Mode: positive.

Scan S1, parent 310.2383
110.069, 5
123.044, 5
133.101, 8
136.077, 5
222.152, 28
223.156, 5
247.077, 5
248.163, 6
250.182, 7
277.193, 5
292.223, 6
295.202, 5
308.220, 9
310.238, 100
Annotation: Tentative composition C18H32NO3+. Eluted at 200 s.

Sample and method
Organism or sample type: Ceratotherium simum simum
MS platform: maXis
Preparation in this study: Fecal extracts from a standard methanol extraction; C18 reversed-phase UHPLC with positive-mode LC-MS/MS on a Bruker maXis Impact.
Study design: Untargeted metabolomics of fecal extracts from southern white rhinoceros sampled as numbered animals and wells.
Extract: methanol
Material: feces
Method: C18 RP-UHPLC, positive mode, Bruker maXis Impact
Dataset: SD Zoo - TheWilds - Maxis
